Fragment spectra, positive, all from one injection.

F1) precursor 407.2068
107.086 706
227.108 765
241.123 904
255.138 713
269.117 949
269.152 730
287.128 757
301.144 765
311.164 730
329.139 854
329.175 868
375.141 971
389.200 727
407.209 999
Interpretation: Likely formula C22H30O7 ([M+H]+, ion C22H31O7+). Estimated probability 0.93. Observed at 8.1 min.
Peak assignments: m/z 107.086 C8H11+; m/z 227.108 C15H15O2+ loss of C7H16O5; m/z 241.123 C16H17O2+ loss of C6H14O5; m/z 255.138 C17H19O2+ loss of C5H12O5; m/z 287.128 C17H19O4+ loss of C5H12O3; m/z 301.144 C18H21O4+ loss of C4H10O3; m/z 311.164 C20H23O3+ loss of C2H8O4; m/z 329.139 C19H21O5+ loss of C3H10O2; m/z 329.175 C20H25O4+ loss of C2H6O3; m/z 407.209 precursor

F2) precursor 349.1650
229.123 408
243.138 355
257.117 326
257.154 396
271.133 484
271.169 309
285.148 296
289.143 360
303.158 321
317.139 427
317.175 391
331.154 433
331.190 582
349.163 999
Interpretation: Composition C19H25O6+; not identified further. Estimated probability 1.00. Observed at 8.1 min.
Peak assignments: m/z 229.123 C15H17O2+ loss of C4H8O4; m/z 243.138 C16H19O2+ loss of C3H6O4; m/z 257.117 C16H17O3+ loss of C3H8O3; m/z 257.154 C17H21O2+ loss of C2H4O4; m/z 271.133 C17H19O3+ loss of C2H6O3; m/z 271.169 C18H23O2+ loss of CH2O4; m/z 285.148 C18H21O3+ loss of CH2O2 + H2O; m/z 289.143 C17H21O4+ loss of C2H4O2; m/z 303.158 C18H23O4+ loss of CH2O2; m/z 317.139 C18H21O5+ loss of CH4O; m/z 331.154 C19H23O5+ loss of H2O; m/z 349.163 precursor

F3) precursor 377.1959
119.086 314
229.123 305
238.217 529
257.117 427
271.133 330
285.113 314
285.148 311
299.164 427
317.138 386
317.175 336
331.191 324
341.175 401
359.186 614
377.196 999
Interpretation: Likely formula C21H28O6 ([M+H]+, ion C21H29O6+). Likely class: Prenol lipids. Estimated probability 0.87. Observed at 8.1 min.
Peak assignments: m/z 119.086 C9H11+; m/z 229.123 C15H17O2+ loss of C6H12O4; m/z 257.117 C16H17O3+ loss of C5H12O3; m/z 271.133 C17H19O3+ loss of C4H10O3; m/z 285.148 C18H21O3+ loss of C3H8O3; m/z 299.164 C19H23O3+ loss of C2H6O3; m/z 317.138 C18H21O5+ loss of C3H8O; m/z 317.175 C19H25O4+ loss of C2H4O2; m/z 331.191 C20H27O4+ loss of CH2O2; m/z 341.175 C21H25O4+ loss of 2 H2O; m/z 359.186 C21H27O5+ loss of H2O; m/z 377.196 precursor

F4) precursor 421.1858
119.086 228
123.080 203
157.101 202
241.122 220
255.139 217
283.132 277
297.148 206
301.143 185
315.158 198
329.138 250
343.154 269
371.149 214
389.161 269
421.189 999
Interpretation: Likely formula C22H28O8 ([M+H]+, ion C22H29O8+). Estimated probability 0.82. Observed at 8.1 min.
Peak assignments: m/z 119.086 C9H11+; m/z 123.080 C8H11O+; m/z 157.101 C12H13+; m/z 241.122 C16H17O2+ loss of C6H12O6; m/z 255.139 C17H19O2+ loss of C5H10O6; m/z 283.132 C18H19O3+ loss of C4H10O5; m/z 297.148 C19H21O3+ loss of C3H8O5; m/z 315.158 C19H23O4+ loss of C3H6O4; m/z 329.138 C19H21O5+ loss of C3H8O3; m/z 343.154 C20H23O5+ loss of C2H6O3; m/z 371.149 C21H23O6+ loss of CH6O2; m/z 421.189 precursor

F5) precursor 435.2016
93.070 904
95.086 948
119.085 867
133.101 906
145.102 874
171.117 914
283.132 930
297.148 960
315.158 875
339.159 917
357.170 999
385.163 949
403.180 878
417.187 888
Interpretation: Likely formula C23H30O8 ([M+H]+, ion C23H31O8+). Estimated probability 0.83. Observed at 8.1 min.
Peak assignments: m/z 93.070 C7H9+; m/z 95.086 C7H11+; m/z 119.085 C9H11+; m/z 133.101 C10H13+; m/z 145.102 C11H13+; m/z 171.117 C13H15+; m/z 283.132 C18H19O3+ loss of C5H12O5; m/z 297.148 C19H21O3+ loss of C4H10O5; m/z 315.158 C19H23O4+ loss of C4H8O4; m/z 339.159 C21H23O4+ loss of C2H8O4; m/z 357.170 C21H25O5+ loss of C2H6O3

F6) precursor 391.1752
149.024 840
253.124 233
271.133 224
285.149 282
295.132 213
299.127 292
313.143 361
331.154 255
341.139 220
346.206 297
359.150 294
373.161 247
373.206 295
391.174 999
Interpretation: Likely formula C21H26O7 ([M+H]+, ion C21H27O7+). Estimated probability 0.84. Observed at 8.1 min.
Peak assignments: m/z 149.024 C8H5O3+; m/z 271.133 C17H19O3+ loss of C4H8O4; m/z 285.149 C18H21O3+ loss of C3H6O4; m/z 295.132 C19H19O3+ loss of C2H8O4; m/z 299.127 C18H19O4+ loss of C3H8O3; m/z 313.143 C19H21O4+ loss of C2H6O3; m/z 331.154 C19H23O5+ loss of C2H4O2; m/z 341.139 C20H21O5+ loss of CH6O2; m/z 359.150 C20H23O6+ loss of CH4O; m/z 391.174 precursor
Chance of each structure for C21H26O7 [M+H]+: Salvinorin B, COC(=O)C1CC(O)C(=O)C2C1(C)CCC1C(=O)OC(c3ccoc3)CC12C (0.44); COC1=CC(O)C2CC3OC(=O)CC4C(C)=C(OC)C(=O)C(C2(C)C1=O)C34C (0.15); COC1=CCC2CC3OC(=O)CC4(O)C(C)=C(OC)C(=O)C(C2(C)C1=O)C34C (in silico) (0.03); other (0.38)

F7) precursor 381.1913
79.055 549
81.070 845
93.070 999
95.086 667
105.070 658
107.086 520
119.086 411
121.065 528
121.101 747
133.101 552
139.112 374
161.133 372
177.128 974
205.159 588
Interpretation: Best ion formula, uncertain: C20H29O7+. Estimated probability 0.78. Observed at 8.2 min.
Peak assignments: m/z 79.055 C6H7+; m/z 81.070 C6H9+; m/z 93.070 C7H9+; m/z 95.086 C7H11+; m/z 105.070 C8H9+; m/z 107.086 C8H11+; m/z 119.086 C9H11+; m/z 121.065 C8H9O+; m/z 121.101 C9H13+; m/z 133.101 C10H13+; m/z 139.112 C9H15O+; m/z 161.133 C12H17+; m/z 177.128 C12H17O+; m/z 205.159 C14H21O+ loss of C6H8O6

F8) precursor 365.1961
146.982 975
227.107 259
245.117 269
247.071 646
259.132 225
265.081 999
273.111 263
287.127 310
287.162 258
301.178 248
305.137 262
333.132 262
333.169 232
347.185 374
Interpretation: Composition C20H29O6+; not identified further. Observed at 8.2 min.

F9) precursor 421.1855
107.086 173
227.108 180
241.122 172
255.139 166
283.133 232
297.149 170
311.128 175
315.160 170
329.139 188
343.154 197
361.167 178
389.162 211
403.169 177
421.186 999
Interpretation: Likely formula C22H28O8 ([M+H]+, ion C22H29O8+). Estimated probability 0.78. Observed at 8.2 min.
Peak assignments: m/z 107.086 C8H11+; m/z 227.108 C15H15O2+ loss of C7H14O6; m/z 241.122 C16H17O2+ loss of C6H12O6; m/z 255.139 C17H19O2+ loss of C5H10O6; m/z 283.133 C18H19O3+ loss of C4H10O5; m/z 297.149 C19H21O3+ loss of C3H8O5; m/z 311.128 C19H19O4+ loss of C3H10O4; m/z 315.160 C19H23O4+ loss of C3H6O4; m/z 329.139 C19H21O5+ loss of C3H8O3; m/z 343.154 C20H23O5+ loss of C2H6O3; m/z 421.186 precursor

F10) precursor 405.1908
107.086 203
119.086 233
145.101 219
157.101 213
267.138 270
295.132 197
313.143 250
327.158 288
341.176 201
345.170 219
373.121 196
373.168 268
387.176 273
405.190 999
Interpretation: Likely formula C22H28O7 ([M+H]+, ion C22H29O7+). Estimated probability 0.83. Observed at 8.3 min.
Peak assignments: m/z 107.086 C8H11+; m/z 119.086 C9H11+; m/z 145.101 C11H13+; m/z 157.101 C12H13+; m/z 267.138 C18H19O2+ loss of C4H10O5; m/z 295.132 C19H19O3+ loss of C3H10O4; m/z 313.143 C19H21O4+ loss of C3H8O3; m/z 327.158 C20H23O4+ loss of C2H6O3; m/z 341.176 C21H25O4+ loss of CH2O2 + H2O; m/z 345.170 C20H25O5+ loss of C2H4O2; m/z 405.190 precursor

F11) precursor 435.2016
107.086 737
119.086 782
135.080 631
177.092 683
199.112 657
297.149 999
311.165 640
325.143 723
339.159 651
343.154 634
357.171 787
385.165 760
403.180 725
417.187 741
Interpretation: Likely formula C23H30O8 ([M+H]+, ion C23H31O8+). Estimated probability 0.84. Observed at 8.3 min.
Peak assignments: m/z 107.086 C8H11+; m/z 119.086 C9H11+; m/z 135.080 C9H11O+; m/z 177.092 C11H13O2+; m/z 199.112 C14H15O+; m/z 297.149 C19H21O3+ loss of C4H10O5; m/z 311.165 C20H23O3+ loss of C3H8O5; m/z 325.143 C20H21O4+ loss of C3H10O4; m/z 339.159 C21H23O4+ loss of C2H8O4; m/z 343.154 C20H23O5+ loss of C3H8O3; m/z 357.171 C21H25O5+ loss of C2H6O3; m/z 385.165 C22H25O6+ loss of CH6O2

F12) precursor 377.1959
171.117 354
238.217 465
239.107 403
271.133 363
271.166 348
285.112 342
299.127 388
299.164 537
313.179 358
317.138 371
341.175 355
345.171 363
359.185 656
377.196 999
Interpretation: Likely formula C21H28O6 ([M+H]+, ion C21H29O6+). Estimated probability 0.83. Observed at 8.3 min.
Peak assignments: m/z 171.117 C13H15+; m/z 271.133 C17H19O3+ loss of C4H10O3; m/z 299.127 C18H19O4+ loss of C3H10O2; m/z 299.164 C19H23O3+ loss of C2H6O3; m/z 313.179 C20H25O3+ loss of CH2O2 + H2O; m/z 317.138 C18H21O5+ loss of C3H8O; m/z 341.175 C21H25O4+ loss of 2 H2O; m/z 345.171 C20H25O5+ loss of CH4O; m/z 359.185 C21H27O5+ loss of H2O; m/z 377.196 precursor

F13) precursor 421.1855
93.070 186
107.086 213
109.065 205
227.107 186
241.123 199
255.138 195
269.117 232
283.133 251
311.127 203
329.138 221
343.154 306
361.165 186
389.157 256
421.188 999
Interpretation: Likely formula C22H28O8 ([M+H]+, ion C22H29O8+). Estimated probability 0.87. Observed at 8.3 min.
Peak assignments: m/z 93.070 C7H9+; m/z 107.086 C8H11+; m/z 109.065 C7H9O+; m/z 227.107 C15H15O2+ loss of C7H14O6; m/z 241.123 C16H17O2+ loss of C6H12O6; m/z 255.138 C17H19O2+ loss of C5H10O6; m/z 269.117 C17H17O3+ loss of C5H12O5; m/z 283.133 C18H19O3+ loss of C4H10O5; m/z 311.127 C19H19O4+ loss of C3H10O4; m/z 329.138 C19H21O5+ loss of C3H8O3; m/z 343.154 C20H23O5+ loss of C2H6O3; m/z 361.165 C20H25O6+ loss of C2H4O2; m/z 421.188 precursor

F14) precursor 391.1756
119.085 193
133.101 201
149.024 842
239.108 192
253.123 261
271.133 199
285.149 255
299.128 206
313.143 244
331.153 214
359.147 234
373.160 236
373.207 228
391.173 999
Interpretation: Tentative formulas, best first: C21H27O7+ (score 0.89, explains 80%). Top candidate: [M+H]+ of C21H26O7. Under C21H27O7+: fragment formulas: 331.153 C19H23O5+, 313.143 C19H21O4+, 299.128 C18H19O4+, 285.149 C18H21O3+, 271.133 C17H19O3+, 253.123 C17H17O2+, 239.108 C16H15O2+, 149.024 C8H5O3+, 133.101 C10H13+, 119.085 C9H11+. Observed at 8.4 min.

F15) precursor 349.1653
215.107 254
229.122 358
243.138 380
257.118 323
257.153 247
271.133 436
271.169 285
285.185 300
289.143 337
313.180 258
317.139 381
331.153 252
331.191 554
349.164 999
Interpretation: Composition C19H25O6+; not identified further. Estimated probability 1.00. Observed at 8.5 min.
Peak assignments: m/z 215.107 C14H15O2+ loss of C5H10O4; m/z 229.122 C15H17O2+ loss of C4H8O4; m/z 243.138 C16H19O2+ loss of C3H6O4; m/z 257.118 C16H17O3+ loss of C3H8O3; m/z 257.153 C17H21O2+ loss of C2H4O4; m/z 271.133 C17H19O3+ loss of C2H6O3; m/z 271.169 C18H23O2+ loss of CH2O4; m/z 289.143 C17H21O4+ loss of C2H4O2; m/z 317.139 C18H21O5+ loss of CH4O; m/z 331.153 C19H23O5+ loss of H2O; m/z 349.164 precursor

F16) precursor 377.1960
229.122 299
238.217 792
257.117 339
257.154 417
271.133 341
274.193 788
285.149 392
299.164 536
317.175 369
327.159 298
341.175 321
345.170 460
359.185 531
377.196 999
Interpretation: Likely formula C21H28O6 ([M+H]+, ion C21H29O6+). Likely class: Prenol lipids. Estimated probability 0.87. Observed at 8.5 min.
Peak assignments: m/z 229.122 C15H17O2+ loss of C6H12O4; m/z 257.117 C16H17O3+ loss of C5H12O3; m/z 257.154 C17H21O2+ loss of C4H8O4; m/z 271.133 C17H19O3+ loss of C4H10O3; m/z 274.193 C18H26O2+•; m/z 285.149 C18H21O3+ loss of C3H8O3; m/z 299.164 C19H23O3+ loss of C2H6O3; m/z 317.175 C19H25O4+ loss of C2H4O2; m/z 327.159 C20H23O4+ loss of CH6O2; m/z 341.175 C21H25O4+ loss of 2 H2O; m/z 345.170 C20H25O5+ loss of CH4O; m/z 359.185 C21H27O5+ loss of H2O; m/z 377.196 precursor

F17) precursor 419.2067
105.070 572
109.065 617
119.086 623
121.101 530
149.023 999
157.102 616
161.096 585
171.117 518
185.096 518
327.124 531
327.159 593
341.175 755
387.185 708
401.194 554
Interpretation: Best ion formula, uncertain: C23H31O7+. Estimated probability 0.86. Observed at 8.6 min.
Peak assignments: m/z 105.070 C8H9+; m/z 109.065 C7H9O+; m/z 119.086 C9H11+; m/z 121.101 C9H13+; m/z 149.023 C8H5O3+; m/z 157.102 C12H13+; m/z 161.096 C11H13O+; m/z 171.117 C13H15+; m/z 185.096 C13H13O+; m/z 327.159 C20H23O4+ loss of C3H8O3; m/z 341.175 C21H25O4+ loss of C2H6O3

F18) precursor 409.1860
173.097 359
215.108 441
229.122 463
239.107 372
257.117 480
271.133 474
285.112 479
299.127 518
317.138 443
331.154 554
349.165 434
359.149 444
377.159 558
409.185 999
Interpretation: Best ion formula, uncertain: C21H29O8+. Estimated probability 0.81. Observed at 8.6 min.
Peak assignments: m/z 173.097 C12H13O+; m/z 215.108 C14H15O2+ loss of C7H14O6; m/z 229.122 C15H17O2+ loss of C6H12O6; m/z 257.117 C16H17O3+ loss of C5H12O5; m/z 271.133 C17H19O3+ loss of C4H10O5; m/z 299.127 C18H19O4+ loss of C3H10O4; m/z 317.138 C18H21O5+ loss of C3H8O3; m/z 331.154 C19H23O5+ loss of C2H6O3; m/z 349.165 C19H25O6+ loss of C2H4O2; m/z 359.149 C20H23O6+ loss of CH6O2; m/z 377.159 C20H25O7+ loss of CH4O; m/z 409.185 precursor

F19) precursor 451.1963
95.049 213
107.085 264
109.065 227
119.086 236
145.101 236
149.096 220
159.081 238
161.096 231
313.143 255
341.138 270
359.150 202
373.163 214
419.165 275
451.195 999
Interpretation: Best ion formula, uncertain: C23H31O9+. Estimated probability 0.69. Observed at 8.6 min.
Peak assignments: m/z 95.049 C6H7O+; m/z 107.085 C8H11+; m/z 109.065 C7H9O+; m/z 119.086 C9H11+; m/z 145.101 C11H13+; m/z 149.096 C10H13O+; m/z 159.081 C11H11O+; m/z 161.096 C11H13O+; m/z 313.143 C19H21O4+ loss of C4H10O5; m/z 341.138 C20H21O5+ loss of C3H10O4; m/z 359.150 C20H23O6+ loss of C3H8O3; m/z 451.195 precursor

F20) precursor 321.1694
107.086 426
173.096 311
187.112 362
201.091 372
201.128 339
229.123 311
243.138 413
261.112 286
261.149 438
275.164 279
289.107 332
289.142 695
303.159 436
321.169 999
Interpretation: Likely formula C18H24O5 ([M+H]+, ion C18H25O5+). Estimated probability 0.85. Observed at 8.6 min.
Peak assignments: m/z 107.086 C8H11+; m/z 173.096 C12H13O+ loss of C6H12O4; m/z 187.112 C13H15O+ loss of C5H10O4; m/z 201.091 C13H13O2+ loss of C5H12O3; m/z 201.128 C14H17O+ loss of C4H8O4; m/z 229.123 C15H17O2+ loss of C3H8O3; m/z 243.138 C16H19O2+ loss of C2H6O3; m/z 261.112 C15H17O4+ loss of C3H8O; m/z 261.149 C16H21O3+ loss of C2H4O2; m/z 275.164 C17H23O3+ loss of CH2O2; m/z 303.159 C18H23O4+ loss of H2O; m/z 321.169 precursor

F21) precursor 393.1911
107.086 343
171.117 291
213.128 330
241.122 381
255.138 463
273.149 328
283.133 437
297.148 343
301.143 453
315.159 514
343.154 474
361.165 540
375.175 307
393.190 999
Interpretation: Likely formula C21H28O7 ([M+H]+, ion C21H29O7+). Estimated probability 0.86. Observed at 8.7 min.
Peak assignments: m/z 107.086 C8H11+; m/z 171.117 C13H15+; m/z 213.128 C15H17O+ loss of C6H12O6; m/z 241.122 C16H17O2+ loss of C5H12O5; m/z 255.138 C17H19O2+ loss of C4H10O5; m/z 273.149 C17H21O3+ loss of C4H8O4; m/z 283.133 C18H19O3+ loss of C3H10O4; m/z 297.148 C19H21O3+ loss of C2H8O4; m/z 301.143 C18H21O4+ loss of C3H8O3; m/z 315.159 C19H23O4+ loss of C2H6O3; m/z 343.154 C20H23O5+ loss of CH6O2; m/z 361.165 C20H25O6+ loss of CH4O; m/z 393.190 precursor

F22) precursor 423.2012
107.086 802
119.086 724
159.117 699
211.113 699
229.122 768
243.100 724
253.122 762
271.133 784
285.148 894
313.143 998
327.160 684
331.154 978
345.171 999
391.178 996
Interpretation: Best ion formula, uncertain: C22H31O8+. Estimated probability 0.85. Observed at 8.8 min.
Peak assignments: m/z 107.086 C8H11+; m/z 119.086 C9H11+; m/z 159.117 C12H15+; m/z 211.113 C15H15O+; m/z 229.122 C15H17O2+ loss of C7H14O6; m/z 271.133 C17H19O3+ loss of C5H12O5; m/z 285.148 C18H21O3+ loss of C4H10O5; m/z 313.143 C19H21O4+ loss of C3H10O4; m/z 327.160 C20H23O4+ loss of C2H8O4; m/z 331.154 C19H23O5+ loss of C3H8O3; m/z 345.171 C20H25O5+ loss of C2H6O3

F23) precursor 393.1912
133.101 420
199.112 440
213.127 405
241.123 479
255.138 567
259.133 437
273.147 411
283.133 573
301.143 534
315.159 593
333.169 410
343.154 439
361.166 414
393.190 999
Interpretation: Likely formula C21H28O7 ([M+H]+, ion C21H29O7+). Estimated probability 0.84. Observed at 9.0 min.
Peak assignments: m/z 133.101 C10H13+; m/z 199.112 C14H15O+ loss of C7H14O6; m/z 213.127 C15H17O+ loss of C6H12O6; m/z 241.123 C16H17O2+ loss of C5H12O5; m/z 255.138 C17H19O2+ loss of C4H10O5; m/z 259.133 C16H19O3+ loss of C5H10O4; m/z 283.133 C18H19O3+ loss of C3H10O4; m/z 301.143 C18H21O4+ loss of C3H8O3; m/z 315.159 C19H23O4+ loss of C2H6O3; m/z 333.169 C19H25O5+ loss of C2H4O2; m/z 343.154 C20H23O5+ loss of CH6O2; m/z 361.166 C20H25O6+ loss of CH4O; m/z 393.190 precursor

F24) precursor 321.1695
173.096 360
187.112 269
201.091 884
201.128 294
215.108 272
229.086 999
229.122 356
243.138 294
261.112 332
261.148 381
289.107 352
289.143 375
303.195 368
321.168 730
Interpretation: Composition C18H25O5+; not identified further. Estimated probability 0.99. Observed at 9.1 min.
Peak assignments: m/z 173.096 C12H13O+ loss of C6H12O4; m/z 187.112 C13H15O+ loss of C5H10O4; m/z 201.091 C13H13O2+ loss of C5H12O3; m/z 201.128 C14H17O+ loss of C4H8O4; m/z 215.108 C14H15O2+ loss of C4H10O3; m/z 229.122 C15H17O2+ loss of C3H8O3; m/z 243.138 C16H19O2+ loss of C2H6O3; m/z 261.112 C15H17O4+ loss of C3H8O; m/z 261.148 C16H21O3+ loss of C2H4O2; m/z 289.143 C17H21O4+ loss of CH4O; m/z 321.168 precursor

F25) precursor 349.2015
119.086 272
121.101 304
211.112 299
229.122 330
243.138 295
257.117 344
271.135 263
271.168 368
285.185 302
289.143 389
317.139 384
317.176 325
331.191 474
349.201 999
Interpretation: Likely formula C20H28O5 ([M+H]+, ion C20H29O5+). Estimated probability 0.83. Observed at 9.1 min.
Peak assignments: m/z 119.086 C9H11+; m/z 121.101 C9H13+; m/z 229.122 C15H17O2+ loss of C5H12O3; m/z 243.138 C16H19O2+ loss of C4H10O3; m/z 285.185 C19H25O2+ loss of CH2O2 + H2O; m/z 289.143 C17H21O4+ loss of C3H8O; m/z 317.176 C19H25O4+ loss of CH4O; m/z 331.191 C20H27O4+ loss of H2O; m/z 349.201 precursor

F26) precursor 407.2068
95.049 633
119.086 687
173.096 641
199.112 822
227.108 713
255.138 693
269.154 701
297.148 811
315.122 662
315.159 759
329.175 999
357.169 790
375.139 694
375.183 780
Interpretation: Likely formula C22H30O7 ([M+H]+, ion C22H31O7+). Estimated probability 0.86. Observed at 9.1 min.
Peak assignments: m/z 95.049 C6H7O+; m/z 119.086 C9H11+; m/z 173.096 C12H13O+; m/z 199.112 C14H15O+; m/z 227.108 C15H15O2+ loss of C7H16O5; m/z 255.138 C17H19O2+ loss of C5H12O5; m/z 269.154 C18H21O2+ loss of C4H10O5; m/z 297.148 C19H21O3+ loss of C3H10O4; m/z 315.159 C19H23O4+ loss of C3H8O3; m/z 329.175 C20H25O4+ loss of C2H6O3; m/z 357.169 C21H25O5+ loss of CH6O2

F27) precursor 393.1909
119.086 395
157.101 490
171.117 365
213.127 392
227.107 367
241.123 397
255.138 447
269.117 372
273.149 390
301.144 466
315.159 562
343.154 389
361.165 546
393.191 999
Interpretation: Likely formula C21H28O7 ([M+H]+, ion C21H29O7+). Estimated probability 0.84. Observed at 9.1 min.
Peak assignments: m/z 119.086 C9H11+; m/z 157.101 C12H13+; m/z 171.117 C13H15+; m/z 213.127 C15H17O+ loss of C6H12O6; m/z 227.107 C15H15O2+ loss of C6H14O5; m/z 241.123 C16H17O2+ loss of C5H12O5; m/z 255.138 C17H19O2+ loss of C4H10O5; m/z 273.149 C17H21O3+ loss of C4H8O4; m/z 301.144 C18H21O4+ loss of C3H8O3; m/z 315.159 C19H23O4+ loss of C2H6O3; m/z 343.154 C20H23O5+ loss of CH6O2; m/z 361.165 C20H25O6+ loss of CH4O; m/z 393.191 precursor

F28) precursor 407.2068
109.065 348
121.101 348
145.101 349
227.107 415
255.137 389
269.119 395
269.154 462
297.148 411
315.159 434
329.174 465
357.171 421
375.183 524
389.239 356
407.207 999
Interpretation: Likely formula C22H30O7 ([M+H]+, ion C22H31O7+). Estimated probability 0.82. Observed at 9.2 min.
Peak assignments: m/z 109.065 C7H9O+; m/z 121.101 C9H13+; m/z 145.101 C11H13+; m/z 227.107 C15H15O2+ loss of C7H16O5; m/z 255.137 C17H19O2+ loss of C5H12O5; m/z 269.154 C18H21O2+ loss of C4H10O5; m/z 315.159 C19H23O4+ loss of C3H8O3; m/z 329.174 C20H25O4+ loss of C2H6O3; m/z 357.171 C21H25O5+ loss of CH6O2; m/z 407.207 precursor

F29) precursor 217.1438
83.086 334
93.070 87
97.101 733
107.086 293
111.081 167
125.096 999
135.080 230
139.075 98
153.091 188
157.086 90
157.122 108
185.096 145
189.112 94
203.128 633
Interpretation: [M+H]+ of C11H20O4, probably Dimethyl azelate, COC(=O)CCCCCCCC(=O)OC. Estimated probability 0.71. Observed at 9.2 min.
Peak assignments: m/z 83.086 C6H11+ loss of C5H10O4; m/z 93.070 C7H9+ loss of C4H12O4; m/z 97.101 C7H13+ loss of C4H8O4; m/z 107.086 C8H11+ loss of C3H10O4; m/z 111.081 C7H11O+ loss of C4H10O3; m/z 125.096 C8H13O+ loss of C3H8O3; m/z 135.080 C9H11O+ loss of C2H10O3; m/z 139.075 C8H11O2+ loss of C3H10O2; m/z 153.091 C9H13O2+ loss of C2H8O2; m/z 157.086 C8H13O3+ loss of C3H8O; m/z 157.122 C9H17O2+ from *CCCCCCCC(=O)OC; m/z 189.112 C9H17O4+ loss of C2H4; m/z 203.128 C10H19O4+ loss of CH2
Chance of each structure for C11H20O4 [M+H]+: Dimethyl azelate, COC(=O)CCCCCCCC(=O)OC (0.71); 10-Methoxy-10-oxodecanoic acid, COC(=O)CCCCCCCCC(=O)O (0.04); other (0.25)

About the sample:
Source given for the study: environmental samples
MS platform: Q-Exactive
Preparation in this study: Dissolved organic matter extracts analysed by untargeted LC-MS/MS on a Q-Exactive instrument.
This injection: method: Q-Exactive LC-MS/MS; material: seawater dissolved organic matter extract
Title: DOM Scripps Pier - 02162016
Keywords: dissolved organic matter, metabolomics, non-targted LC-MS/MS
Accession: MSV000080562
